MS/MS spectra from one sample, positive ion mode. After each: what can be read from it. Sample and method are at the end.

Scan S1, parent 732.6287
67.0549 2
71.0862 3
81.0703 3
83.0863 3
93.0706 3
95.0860 9 C7H11+
105.0703 6 C8H9+
107.0856 3
109.1012 10 C8H13+
111.1169 2
119.0859 3
121.1013 7 C9H13+
133.1014 6 C10H13+
135.1168 9 C10H15+
147.1167 19 C11H15+
149.1325 5 C11H17+
161.1325 14 C12H17+
175.1482 5 C13H19+
184.0737 10
189.1640 3
203.1790 2
215.1801 3
243.2117 2
259.2440 2
301.2158 2
369.3512 100 C27H45+
369.4040 3
-> Tentatively the lipid CE 22:5;O (C49H78O3, [M+NH4]+). Elutes at 14.3 min.

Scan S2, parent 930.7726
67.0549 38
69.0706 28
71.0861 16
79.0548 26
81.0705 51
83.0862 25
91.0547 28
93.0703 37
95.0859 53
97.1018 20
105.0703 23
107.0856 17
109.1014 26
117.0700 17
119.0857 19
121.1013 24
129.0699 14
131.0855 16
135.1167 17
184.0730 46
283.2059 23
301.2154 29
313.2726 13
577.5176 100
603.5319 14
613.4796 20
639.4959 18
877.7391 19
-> By mass alone: 135.1167 C10H15+, 131.0855 C10H11+, 129.0699 C10H9+, 121.1013 C9H13+, 119.0857 C9H11+, 117.0700 C9H9+, 109.1014 C8H13+, 107.0856 C8H11+, 105.0703 C8H9+, 97.1018 C7H13+, 95.0859 C7H11+, 93.0703 C7H9+, 91.0547 C7H7+, 83.0862 C6H11+, 81.0705 C6H9+, 79.0548 C6H7+, 71.0861 C5H11+, 69.0706 C5H9+, 67.0549 C5H7+. Commonly read as 91.0547 (benzyl or tropylium), though other structures fit. Elutes at 14.3 min.

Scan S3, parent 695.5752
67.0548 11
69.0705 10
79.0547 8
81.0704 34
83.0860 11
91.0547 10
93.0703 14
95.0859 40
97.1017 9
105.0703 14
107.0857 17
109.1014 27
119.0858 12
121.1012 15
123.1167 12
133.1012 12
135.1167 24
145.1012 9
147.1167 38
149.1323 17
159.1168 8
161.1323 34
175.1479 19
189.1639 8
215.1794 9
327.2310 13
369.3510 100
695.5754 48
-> Formula candidates: C49H75O2+, score 0.76. Top candidate: [M+H]+ of C49H74O2. If C49H75O2+: peaks explained: 369.3510 C27H45+, 215.1794 C16H23+, 189.1639 C14H21+, 175.1479 C13H19+, 161.1323 C12H17+, 159.1168 C12H15+, 149.1323 C11H17+, 147.1167 C11H15+, 145.1012 C11H13+, 135.1167 C10H15+, 133.1012 C10H13+, 123.1167 C9H15+, 121.1012 C9H13+, 119.0858 C9H11+, 109.1014 C8H13+, 107.0857 C8H11+, 105.0703 C8H9+, 97.1017 C7H13+, 95.0859 C7H11+, 93.0703 C7H9+, 91.0547 C7H7+, 83.0860 C6H11+, 81.0704 C6H9+, 79.0547 C6H7+, 69.0705 C5H9+, 67.0548 C5H7+. Elutes at 14.3 min.

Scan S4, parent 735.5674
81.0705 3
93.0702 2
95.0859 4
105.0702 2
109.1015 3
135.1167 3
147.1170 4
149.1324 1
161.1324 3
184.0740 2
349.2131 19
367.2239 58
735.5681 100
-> By mass alone: 147.1170 C11H15+, 135.1167 C10H15+, 95.0859 C7H11+, 81.0705 C6H9+. Elutes at 14.4 min.

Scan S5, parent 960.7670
67.0549 42 C5H7+
69.0705 13 C5H9+
79.0547 22 C6H7+
81.0704 60 C6H9+
86.0969 15
91.0547 31 C7H7+
93.0704 32 C7H9+
95.0860 52 C7H11+
105.0701 21 C8H9+
107.0858 17 C8H11+
109.1014 21 C8H13+
117.0701 19 C9H9+
119.0856 19 C9H11+
121.1014 16 C9H13+
129.0700 15 C10H9+
131.0855 14 C10H11+
133.1012 13 C10H13+
143.0855 12 C11H11+
145.1011 13 C11H13+
146.9813 14
291.2108 12 C22H27+
309.2205 27
599.5027 100 C39H67O4+
641.6021 34 C47H77+
645.4915 12 C43H65O4+
765.5934 13 C48H79NO6+•
824.6683 63 C56H88O4+•
925.7312 27 C61H97O6+ (H2O + NH3 lost)
-> Tentative composition C61H102NO7+. Elutes at 14.4 min.

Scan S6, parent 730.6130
57.0708 6 C4H9+
67.0546 7 C5H7+
69.0706 9 C5H9+
71.0863 7 C5H11+
81.0706 21 C6H9+
83.0861 6 C6H11+
95.0859 22 C7H11+
105.0704 5 C8H9+
107.0856 6 C8H11+
109.1018 30 C8H13+
121.1014 5 C9H13+
133.1021 6 C10H13+
135.1168 21 C10H15+
147.1166 44 C11H15+
149.1325 9 C11H17+
161.1324 26 C12H17+
175.1485 11 C13H19+
208.1469 19 C13H20O2+•
208.1698 11 C13H22NO+
369.3514 100 C27H45+
696.0181 6
724.2512 5
-> Tentatively the lipid CE 22:6;O (C49H76O3, [M+NH4]+). Elutes at 14.4 min.

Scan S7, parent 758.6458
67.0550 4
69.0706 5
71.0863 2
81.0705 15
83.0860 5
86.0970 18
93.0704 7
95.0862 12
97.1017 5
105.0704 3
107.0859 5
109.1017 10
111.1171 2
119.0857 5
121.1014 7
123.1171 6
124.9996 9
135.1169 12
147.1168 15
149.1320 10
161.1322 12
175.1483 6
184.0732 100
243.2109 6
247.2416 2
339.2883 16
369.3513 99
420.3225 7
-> By mass alone: 161.1322 C12H17+, 147.1168 C11H15+, 135.1169 C10H15+, 123.1171 C9H15+, 121.1014 C9H13+, 109.1017 C8H13+, 107.0859 C8H11+, 97.1017 C7H13+, 95.0862 C7H11+, 93.0704 C7H9+, 86.0970 C5H12N+, 81.0705 C6H9+, 69.0706 C5H9+. Elutes at 14.4 min.

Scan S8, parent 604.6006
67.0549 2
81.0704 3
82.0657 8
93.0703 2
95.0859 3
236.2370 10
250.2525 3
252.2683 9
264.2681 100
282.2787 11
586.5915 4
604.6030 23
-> Composition C40H78NO2+; not identified further. Elutes at 14.5 min.

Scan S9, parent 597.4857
55.0549 4 C4H7+
67.0549 22 C5H7+
69.0705 9 C5H9+
79.0548 12 C6H7+
81.0704 27 C6H9+
83.0861 5 C6H11+
91.0547 8 C7H7+
93.0703 16 C7H9+
95.0859 23 C7H11+
105.0703 9 C8H9+
107.0859 10 C8H11+
109.1015 11 C8H13+
119.0857 10 C9H11+
121.1013 9 C9H13+
123.1168 5 C9H15+
131.0854 7 C10H11+
133.1011 9 C10H13+
135.1168 8 C10H15+
145.1010 7 C11H13+
147.1165 6 C11H15+
149.1326 5 C11H17+
159.1163 5 C12H15+
161.1324 6 C12H17+
173.1324 4 C13H17+
175.1482 5 C13H19+
317.2472 8 C21H33O2+
541.4619 4 C36H61O3+ (C3H4O lost)
597.4874 100 C39H65O4+ precursor
-> Tentative composition C39H65O4+. Elutes at 14.5 min.

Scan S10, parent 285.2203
81.0705 11 C6H9+
95.0859 12 C7H11+ (C13H18O lost)
105.0705 7 C8H9+ (C12H20O lost)
107.0861 7 C8H11+ (C12H18O lost)
109.1015 8 C8H13+ (C12H16O lost)
117.0703 7 C9H9+ (C11H20O lost)
121.1012 9 C9H13+ (C11H16O lost)
129.0700 25 C10H9+ (C10H20O lost)
131.0855 16 C10H11+ (C10H18O lost)
135.1169 10 C10H15+ (C10H14O lost)
141.0695 8 C11H9+ (C9H20O lost)
145.1011 16 C11H13+ (C9H16O lost)
147.1165 6 C11H15+ (C9H14O lost)
149.1323 7 C11H17+ (C9H12O lost)
157.1009 8 C12H13+ (C8H16O lost)
159.1166 7 C12H15+ (C8H14O lost)
169.1010 9 C13H13+ (C7H16O lost)
171.1171 7 C13H15+ (C7H14O lost)
173.1329 7 C13H17+ (C7H12O lost)
175.1479 9 C13H19+ (C7H10O lost)
183.1166 12 C14H15+ (C6H14O lost)
189.1635 10 C14H21+ (C6H8O lost)
201.1277 10 C14H17O+ (C6H12 lost)
201.1630 8
229.1955 7 C17H25+ (C3H4O lost)
241.1945 6
267.2105 22 C20H27+ (H2O lost)
285.2207 100 C20H29O+ precursor
-> Tentatively the lipid FA 20:5 (C20H30O2, [M+H-H2O]+). Elutes at 14.6 min.

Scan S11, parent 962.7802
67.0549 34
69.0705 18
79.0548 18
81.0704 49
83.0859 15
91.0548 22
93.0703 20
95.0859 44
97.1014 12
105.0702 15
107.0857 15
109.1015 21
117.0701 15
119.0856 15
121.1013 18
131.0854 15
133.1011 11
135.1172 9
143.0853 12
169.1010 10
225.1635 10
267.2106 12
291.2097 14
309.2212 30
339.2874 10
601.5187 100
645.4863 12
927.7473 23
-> Mass differences fit H2O + NH3 to 927.7473. By mass alone: 169.1010 C13H13+, 143.0853 C11H11+, 135.1172 C10H15+, 133.1011 C10H13+, 131.0854 C10H11+, 121.1013 C9H13+, 119.0856 C9H11+, 117.0701 C9H9+, 109.1015 C8H13+, 107.0857 C8H11+, 105.0702 C8H9+, 97.1014 C7H13+, 95.0859 C7H11+, 93.0703 C7H9+, 91.0548 C7H7+, 83.0859 C6H11+, 81.0704 C6H9+, 79.0548 C6H7+, 69.0705 C5H9+, 67.0549 C5H7+. Commonly read as 91.0548 (benzyl or tropylium), though other structures fit. Elutes at 14.7 min.

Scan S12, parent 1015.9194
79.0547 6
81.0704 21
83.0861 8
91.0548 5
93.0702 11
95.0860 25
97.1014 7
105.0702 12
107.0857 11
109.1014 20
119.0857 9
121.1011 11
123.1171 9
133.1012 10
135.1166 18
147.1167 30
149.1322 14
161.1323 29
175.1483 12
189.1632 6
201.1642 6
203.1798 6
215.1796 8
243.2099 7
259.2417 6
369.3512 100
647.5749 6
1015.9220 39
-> By mass alone: 161.1323 C12H17+, 147.1167 C11H15+, 135.1166 C10H15+, 133.1012 C10H13+, 123.1171 C9H15+, 121.1011 C9H13+, 119.0857 C9H11+, 109.1014 C8H13+, 107.0857 C8H11+, 105.0702 C8H9+, 97.1014 C7H13+, 95.0860 C7H11+, 93.0702 C7H9+, 91.0548 C7H7+, 83.0861 C6H11+, 81.0704 C6H9+, 79.0547 C6H7+. Elutes at 14.7 min.

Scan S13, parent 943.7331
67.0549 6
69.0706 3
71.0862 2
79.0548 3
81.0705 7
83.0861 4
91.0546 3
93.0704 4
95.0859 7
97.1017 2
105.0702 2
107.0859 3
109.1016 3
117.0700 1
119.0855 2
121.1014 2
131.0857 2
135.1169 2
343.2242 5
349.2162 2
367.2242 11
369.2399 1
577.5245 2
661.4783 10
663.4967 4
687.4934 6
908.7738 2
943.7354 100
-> By mass alone: 135.1169 C10H15+, 131.0857 C10H11+, 121.1014 C9H13+, 119.0855 C9H11+, 117.0700 C9H9+, 109.1016 C8H13+, 107.0859 C8H11+, 105.0702 C8H9+, 97.1017 C7H13+, 95.0859 C7H11+, 93.0704 C7H9+, 91.0546 C7H7+, 83.0861 C6H11+, 81.0705 C6H9+, 79.0548 C6H7+, 71.0862 C5H11+, 69.0706 C5H9+, 67.0549 C5H7+. Commonly read as 91.0546 (benzyl or tropylium), though other structures fit. Elutes at 14.7 min.

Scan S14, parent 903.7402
67.0549 36 C5H7+
69.0706 23 C5H9+
79.0548 18 C6H7+
81.0705 45 C6H9+
83.0861 22 C6H11+
91.0547 19 C7H7+
93.0704 21 C7H9+
95.0860 45 C7H11+
97.1016 14 C7H13+
107.0858 14 C8H11+
109.1015 23 C8H13+
117.0701 19 C9H9+
121.1013 18 C9H13+
129.0699 18 C10H9+
131.0855 21 C10H11+
135.1169 15 C10H15+
145.1011 16 C11H13+
169.1013 14 C13H13+
171.1168 14 C13H15+
183.1167 16 C14H15+
267.2104 16 C20H27+
285.2210 19 C20H29O+
291.2097 14
309.2211 40 C22H29O+
577.5186 66 C37H69O4+
601.5181 19 C39H69O4+
621.4877 24 C41H65O4+
903.7432 100 C59H99O6+ precursor
-> Tentative composition C59H99O6+. Elutes at 14.7 min.

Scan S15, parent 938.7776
67.0549 19 C5H7+
69.0705 13 C5H9+
71.0862 9 C5H11+
79.0548 9 C6H7+
81.0705 27 C6H9+
83.0861 16 C6H11+
85.1018 7 C6H13+
91.0547 10 C7H7+
93.0704 13 C7H9+
95.0860 30 C7H11+
97.1016 10 C7H13+
105.0701 7 C8H9+
107.0858 7 C8H11+
109.1015 16 C8H13+
117.0701 9 C9H9+
119.0857 7 C9H11+
121.1013 12 C9H13+
129.0701 8 C10H9+
131.0856 9 C10H11+
135.1167 7 C10H15+
291.2100 7
309.2208 16
575.5021 12 C35H68NaO4+
577.5187 100
603.5352 7
621.4860 10 C39H66NaO4+
647.5063 7
903.7447 18
-> Tentative composition C57H105NNaO7+. Another ion of the same compound would help confirm this. Elutes at 14.8 min.

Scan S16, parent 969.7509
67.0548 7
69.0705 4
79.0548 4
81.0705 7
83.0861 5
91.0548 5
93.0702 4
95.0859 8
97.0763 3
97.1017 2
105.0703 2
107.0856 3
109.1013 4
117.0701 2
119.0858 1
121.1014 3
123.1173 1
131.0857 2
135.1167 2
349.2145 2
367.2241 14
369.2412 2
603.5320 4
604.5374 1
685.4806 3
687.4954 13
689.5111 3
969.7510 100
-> By mass alone: 135.1167 C10H15+, 131.0857 C10H11+, 123.1173 C9H15+, 121.1014 C9H13+, 119.0858 C9H11+, 117.0701 C9H9+, 109.1013 C8H13+, 107.0856 C8H11+, 105.0703 C8H9+, 97.1017 C7H13+, 97.0763 C5H9N2+, 95.0859 C7H11+, 93.0702 C7H9+, 91.0548 C7H7+, 83.0861 C6H11+, 81.0705 C6H9+, 79.0548 C6H7+, 69.0705 C5H9+, 67.0548 C5H7+. Commonly read as 91.0548 (benzyl or tropylium), though other structures fit. Elutes at 14.8 min.

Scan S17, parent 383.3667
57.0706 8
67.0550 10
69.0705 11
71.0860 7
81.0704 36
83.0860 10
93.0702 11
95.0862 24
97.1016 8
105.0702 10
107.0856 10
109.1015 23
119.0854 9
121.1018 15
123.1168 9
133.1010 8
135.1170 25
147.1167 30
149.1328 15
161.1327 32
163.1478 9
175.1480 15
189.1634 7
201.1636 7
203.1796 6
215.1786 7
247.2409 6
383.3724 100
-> Formula candidates: C28H47+, score 0.89. If C28H47+: fragment formulas: 203.1796 C15H23+, 201.1636 C15H21+, 189.1634 C14H21+, 175.1480 C13H19+, 163.1478 C12H19+, 161.1327 C12H17+, 149.1328 C11H17+, 147.1167 C11H15+, 135.1170 C10H15+, 133.1010 C10H13+, 123.1168 C9H15+, 121.1018 C9H13+, 119.0854 C9H11+, 109.1015 C8H13+, 107.0856 C8H11+, 105.0702 C8H9+, 97.1016 C7H13+, 95.0862 C7H11+, 93.0702 C7H9+, 83.0860 C6H11+, 81.0704 C6H9+, 71.0860 C5H11+, 69.0705 C5H9+, 67.0550 C5H7+, 57.0706 C4H9+. Elutes at 14.8 min.

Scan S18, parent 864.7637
67.0549 41 C5H7+
69.0705 18 C5H9+
71.0861 20 C5H11+
79.0549 34 C6H7+
81.0704 60 C6H9+
83.0859 18 C6H11+
85.1018 16 C6H13+
91.0546 23 C7H7+
93.0704 42 C7H9+
95.0859 71 C7H11+
97.1016 13 C7H13+
105.0702 16 C8H9+
107.0859 19 C8H11+
109.1014 26 C8H13+
119.0855 15 C9H11+
121.1014 30 C9H13+
123.1165 16 C9H15+
131.0854 19 C10H11+
133.1014 15 C10H13+
135.1171 22 C10H15+
145.1006 16 C11H13+
147.1170 16 C11H15+
149.1321 20 C11H17+
243.2105 26 C18H27+
261.2212 94 C18H29O+
313.2743 14 C19H37O3+
551.5025 62 C35H67O4+
573.4871 100
-> Tentative composition C53H102NO7+. Elutes at 14.8 min.

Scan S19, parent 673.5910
67.0550 12 C5H7+
69.0705 12 C5H9+
79.0549 6 C6H7+
81.0704 33 C6H9+
83.0860 13 C6H11+
93.0704 14 C7H9+
95.0860 38 C7H11+
97.1014 7 C7H13+
105.0702 9 C8H9+
107.0857 12 C8H11+
109.1014 23 C8H13+
111.1171 6 C8H15+
119.0855 11 C9H11+
121.1015 12 C9H13+
123.1172 11 C9H15+
133.1011 12 C10H13+
135.1167 24 C10H15+
147.1167 30 C11H15+
149.1321 17 C11H17+
161.1325 26 C12H17+
163.1484 7 C12H19+
175.1479 13 C13H19+
189.1638 7 C14H21+
303.2325 7 C20H31O2+
305.2481 22 C20H33O2+
369.3511 100 C27H45+
371.3659 6
673.5927 28 C47H77O2+ precursor
-> Likely the lipid CE 20:4 (C47H76O2, [M+H]+). Elutes at 14.8 min.

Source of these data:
Sample origin: Homo sapiens
Instrument: Q-Exactive HF
Sample metadata: time: after training; treatment: after mindfulness training
Project: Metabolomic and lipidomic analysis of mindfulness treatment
